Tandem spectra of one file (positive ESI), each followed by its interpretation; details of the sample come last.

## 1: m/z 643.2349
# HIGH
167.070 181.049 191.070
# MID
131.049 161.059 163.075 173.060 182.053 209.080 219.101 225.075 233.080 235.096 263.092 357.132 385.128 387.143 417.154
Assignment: C33H39O13+; most likely C33H38O13 as [M+H]+. No structure assigned. Likely class: Furanoid lignans. Observed at 4.7 min.
Annotated peaks: 417.154: C22H25O8+; 387.143: C21H23O7+; 385.128: C21H21O7+; 357.132: C20H21O6+; 263.092: C14H15O5+; 235.096: C13H15O4+; 233.080: C13H13O4+; 225.075: C11H13O5+; 219.101: C13H15O3+; 209.080: C11H13O4+; 191.070: C11H11O3+; 181.049: C9H9O4+; 173.060: C11H9O2+; 167.070: C9H11O3+; 163.075: C10H11O2+; 161.059: C10H9O2+; 131.049: C9H7O+

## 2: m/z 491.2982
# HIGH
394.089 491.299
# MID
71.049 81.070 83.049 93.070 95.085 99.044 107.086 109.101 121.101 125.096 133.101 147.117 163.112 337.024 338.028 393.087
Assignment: Small ions: 163.112 C11H15O+, 147.117 C11H15+, 133.101 C10H13+, 125.096 C8H13O+, 121.101 C9H13+, 109.101 C8H13+, 107.086 C8H11+, 99.044 C5H7O2+, 95.085 C7H11+, 93.070 C7H9+, 83.049 C5H7O+, 81.070 C6H9+, 71.049 C4H7O+. Observed at 5.1 min.

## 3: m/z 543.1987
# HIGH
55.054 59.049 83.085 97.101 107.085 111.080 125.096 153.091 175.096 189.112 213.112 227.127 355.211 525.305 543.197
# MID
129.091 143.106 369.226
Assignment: Small ions: 143.106 C8H15O2+, 129.091 C7H13O2+, 125.096 C8H13O+, 111.080 C7H11O+, 107.085 C8H11+, 97.101 C7H13+, 83.085 C6H11+, 59.049 C3H7O+, 55.054 C4H7+. Ranked ion formulas (unconfirmed): C25H36O11P+ 0.17. Observed at 5.5 min.

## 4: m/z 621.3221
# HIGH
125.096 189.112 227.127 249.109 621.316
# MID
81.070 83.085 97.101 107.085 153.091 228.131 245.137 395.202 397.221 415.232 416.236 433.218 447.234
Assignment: Small ions: 125.096 C8H13O+, 107.085 C8H11+, 97.101 C7H13+, 83.085 C6H11+, 81.070 C6H9+. Observed at 5.9 min.

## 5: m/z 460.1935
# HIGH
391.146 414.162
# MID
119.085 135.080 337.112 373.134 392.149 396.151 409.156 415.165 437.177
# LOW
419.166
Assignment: Small ions: 135.080 C9H11O+, 119.085 C9H11+. Observed at 5.9 min.

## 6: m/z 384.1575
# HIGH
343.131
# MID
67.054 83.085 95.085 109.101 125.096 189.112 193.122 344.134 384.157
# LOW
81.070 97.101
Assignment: Small ions: 125.096 C8H13O+, 109.101 C8H13+, 95.085 C7H11+, 83.085 C6H11+, 67.054 C5H7+. Observed at 5.9 min.

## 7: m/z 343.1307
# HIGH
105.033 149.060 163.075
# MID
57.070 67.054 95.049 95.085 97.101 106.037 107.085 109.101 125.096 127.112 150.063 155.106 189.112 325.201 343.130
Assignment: Small ions: 155.106 C9H15O2+, 127.112 C8H15O+, 125.096 C8H13O+, 109.101 C8H13+, 107.085 C8H11+, 97.101 C7H13+, 95.085 C7H11+, 95.049 C6H7O+, 67.054 C5H7+, 57.070 C4H9+. Ranked ion formulas (unconfirmed): C16H24O6P+ 0.24. Observed at 5.9 min.

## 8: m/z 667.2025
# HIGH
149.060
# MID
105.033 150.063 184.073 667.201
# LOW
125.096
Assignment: Ranked ion formulas (unconfirmed): C34H35O14+ 0.46; C22H39N2O21+ 0.24. Observed at 6.0 min.

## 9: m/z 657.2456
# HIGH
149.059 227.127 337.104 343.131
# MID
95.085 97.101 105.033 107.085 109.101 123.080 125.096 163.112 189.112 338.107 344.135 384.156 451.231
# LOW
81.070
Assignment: Small ions: 163.112 C11H15O+, 125.096 C8H13O+, 123.080 C8H11O+, 109.101 C8H13+, 107.085 C8H11+, 97.101 C7H13+, 95.085 C7H11+. Observed at 6.1 min.

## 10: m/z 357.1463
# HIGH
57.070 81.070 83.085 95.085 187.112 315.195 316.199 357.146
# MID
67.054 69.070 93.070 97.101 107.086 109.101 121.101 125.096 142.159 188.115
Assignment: Small ions: 142.159 C9H20N+, 125.096 C8H13O+, 121.101 C9H13+, 109.101 C8H13+, 107.086 C8H11+, 97.101 C7H13+, 95.085 C7H11+, 93.070 C7H9+, 83.085 C6H11+, 81.070 C6H9+, 69.070 C5H9+, 67.054 C5H7+, 57.070 C4H9+. Observed at 6.3 min.

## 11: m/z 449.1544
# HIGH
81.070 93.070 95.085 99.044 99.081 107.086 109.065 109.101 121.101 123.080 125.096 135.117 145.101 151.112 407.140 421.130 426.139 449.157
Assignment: Small ions: 151.112 C10H15O+, 145.101 C11H13+, 135.117 C10H15+, 125.096 C8H13O+, 123.080 C8H11O+, 121.101 C9H13+, 109.101 C8H13+, 109.065 C7H9O+, 107.086 C8H11+, 99.081 C6H11O+, 99.044 C5H7O2+, 95.085 C7H11+, 93.070 C7H9+, 81.070 C6H9+. Observed at 6.3 min.

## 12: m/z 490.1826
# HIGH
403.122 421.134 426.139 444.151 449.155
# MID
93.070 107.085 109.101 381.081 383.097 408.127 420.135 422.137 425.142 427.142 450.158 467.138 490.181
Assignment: Reads as metal adduct ion. Observed at 6.3 min.

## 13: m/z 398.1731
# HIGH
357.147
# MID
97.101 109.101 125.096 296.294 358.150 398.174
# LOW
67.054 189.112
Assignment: Small ions: 125.096 C8H13O+, 109.101 C8H13+, 97.101 C7H13+. Observed at 6.4 min.

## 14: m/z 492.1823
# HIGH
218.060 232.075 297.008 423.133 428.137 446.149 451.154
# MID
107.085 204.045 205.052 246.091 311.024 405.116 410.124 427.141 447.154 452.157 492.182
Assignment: Small ions: 107.085 C8H11+. Observed at 6.5 min.

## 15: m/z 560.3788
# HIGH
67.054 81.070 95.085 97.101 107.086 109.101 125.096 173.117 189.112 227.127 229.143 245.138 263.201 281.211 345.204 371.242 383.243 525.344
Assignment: Tentative composition C29H54NO9+. Observed at 6.5 min.
Annotated peaks: 383.243: C21H35O6+ (C8H19NO3 lost); 371.242: C20H35O6+ (C9H19NO3 lost); 281.211: C17H29O3+; 263.201: C17H27O2+; 245.138: C12H21O5+; 229.143: C12H21O4+; 227.127: C12H19O4+; 189.112: C9H17O4+; 173.117: C9H17O3+; 125.096: C8H13O+; 109.101: C8H13+; 107.086: C8H11+; 97.101: C7H13+; 95.085: C7H11+; 81.070: C6H9+; 67.054: C5H7+

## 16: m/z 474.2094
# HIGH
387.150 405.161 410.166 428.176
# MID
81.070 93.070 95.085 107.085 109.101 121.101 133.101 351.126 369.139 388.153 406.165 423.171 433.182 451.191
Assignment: Small ions: 133.101 C10H13+, 121.101 C9H13+, 109.101 C8H13+, 107.085 C8H11+, 95.085 C7H11+, 93.070 C7H9+, 81.070 C6H9+. Observed at 6.6 min.

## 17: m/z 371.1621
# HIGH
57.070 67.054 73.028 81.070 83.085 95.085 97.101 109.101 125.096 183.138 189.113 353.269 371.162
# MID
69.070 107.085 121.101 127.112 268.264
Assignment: Small ions: 127.112 C8H15O+, 125.096 C8H13O+, 121.101 C9H13+, 109.101 C8H13+, 107.085 C8H11+, 97.101 C7H13+, 95.085 C7H11+, 83.085 C6H11+, 81.070 C6H9+, 73.028 C3H5O2+, 69.070 C5H9+, 67.054 C5H7+, 57.070 C4H9+. Observed at 6.6 min.

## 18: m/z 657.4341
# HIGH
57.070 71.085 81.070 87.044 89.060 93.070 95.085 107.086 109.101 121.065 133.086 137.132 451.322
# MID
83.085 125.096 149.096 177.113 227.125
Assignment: Small ions: 149.096 C10H13O+, 137.132 C10H17+, 133.086 C6H13O3+, 125.096 C8H13O+, 121.065 C8H9O+, 109.101 C8H13+, 107.086 C8H11+, 95.085 C7H11+, 93.070 C7H9+, 89.060 C4H9O2+, 87.044 C4H7O2+, 83.085 C6H11+, 81.070 C6H9+, 71.085 C5H11+, 57.070 C4H9+. Commonly read as 133.086 (polyethylene glycol unit), 89.060 (polyethylene glycol unit), though other structures fit. Observed at 6.8 min.

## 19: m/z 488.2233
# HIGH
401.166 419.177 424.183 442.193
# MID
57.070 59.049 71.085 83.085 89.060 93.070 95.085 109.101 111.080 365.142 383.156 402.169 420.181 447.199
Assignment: Small ions: 111.080 C7H11O+, 109.101 C8H13+, 95.085 C7H11+, 93.070 C7H9+, 89.060 C4H9O2+, 83.085 C6H11+, 71.085 C5H11+, 59.049 C3H7O+, 57.070 C4H9+. Ranked ion formulas (unconfirmed): C21H34N3O10+ 0.31. Observed at 6.8 min.

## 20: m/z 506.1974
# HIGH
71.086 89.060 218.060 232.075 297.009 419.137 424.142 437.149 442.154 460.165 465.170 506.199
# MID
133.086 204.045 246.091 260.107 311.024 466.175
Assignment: Small ions: 133.086 C6H13O3+, 89.060 C4H9O2+, 71.086 C5H11+. Commonly read as 133.086 (polyethylene glycol unit), 89.060 (polyethylene glycol unit), though other structures fit. Observed at 6.9 min.

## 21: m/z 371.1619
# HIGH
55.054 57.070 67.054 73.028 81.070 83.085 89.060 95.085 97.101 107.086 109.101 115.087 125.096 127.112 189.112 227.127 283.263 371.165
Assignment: Small ions: 127.112 C8H15O+, 125.096 C8H13O+, 115.087 C5H11N2O+, 109.101 C8H13+, 107.086 C8H11+, 97.101 C7H13+, 95.085 C7H11+, 89.060 C4H9O2+, 83.085 C6H11+, 81.070 C6H9+, 73.028 C3H5O2+, 67.054 C5H7+, 57.070 C4H9+, 55.054 C4H7+. Commonly read as 89.060 (polyethylene glycol unit), though other structures fit. Observed at 7.0 min.

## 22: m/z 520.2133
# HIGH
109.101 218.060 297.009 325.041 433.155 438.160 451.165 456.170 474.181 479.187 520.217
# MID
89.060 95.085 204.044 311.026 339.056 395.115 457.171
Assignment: Small ions: 109.101 C8H13+, 95.085 C7H11+, 89.060 C4H9O2+. Commonly read as 89.060 (polyethylene glycol unit), though other structures fit. Observed at 7.3 min.

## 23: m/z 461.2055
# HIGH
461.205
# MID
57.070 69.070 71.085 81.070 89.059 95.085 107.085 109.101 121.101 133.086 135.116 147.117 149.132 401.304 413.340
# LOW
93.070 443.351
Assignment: Small ions: 149.132 C11H17+, 147.117 C11H15+, 135.116 C10H15+, 133.086 C6H13O3+, 121.101 C9H13+, 109.101 C8H13+, 107.085 C8H11+, 95.085 C7H11+, 93.070 C7H9+, 89.059 C4H9O2+, 81.070 C6H9+, 71.085 C5H11+, 69.070 C5H9+, 57.070 C4H9+. Commonly read as 133.086 (polyethylene glycol unit), 89.059 (polyethylene glycol unit), though other structures fit. Observed at 7.5 min.

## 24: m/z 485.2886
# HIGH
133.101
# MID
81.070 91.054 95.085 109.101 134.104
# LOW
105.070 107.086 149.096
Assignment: Likely CCCc1ccc(C2OC(C(O)CO)C3OC(c4ccc(CCC)cc4)OC(CCC)C3O2)cc1 (C29H40O6, [M+H]+). Likely class: Benzene and substituted derivatives. Observed at 7.8 min.
Annotated peaks: 149.096: C10H13O+; 133.101: C10H13+; 109.101: C8H13+; 107.086: C8H11+; 105.070: C8H9+; 95.085: C7H11+; 91.054: C7H7+ benzyl/tropylium; 81.070: C6H9+
Possible structures for C29H40O6 [M+H]+ (probability): CCCc1ccc(C2OC(C(O)CO)C3OC(c4ccc(CCC)cc4)OC(CCC)C3O2)cc1 0.71; not listed 0.29

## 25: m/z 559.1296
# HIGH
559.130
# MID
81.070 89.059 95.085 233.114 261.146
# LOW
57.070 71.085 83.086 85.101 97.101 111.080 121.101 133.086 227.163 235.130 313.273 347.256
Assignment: Small ions: 133.086 C6H13O3+, 121.101 C9H13+, 111.080 C7H11O+, 97.101 C7H13+, 95.085 C7H11+, 89.059 C4H9O2+, 85.101 C6H13+, 83.086 C6H11+, 81.070 C6H9+, 71.085 C5H11+, 57.070 C4H9+. Commonly read as 89.059 (polyethylene glycol unit), though other structures fit. Observed at 8.5 min.

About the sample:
Source given for the study: built environment
Instrument: Q Exactive
Material: metal surface swab
Surface location: water_fountain
Extract: 50% ethanol
Method: C18 positive ESI Q Exactive Plus
Setting: research building
Title: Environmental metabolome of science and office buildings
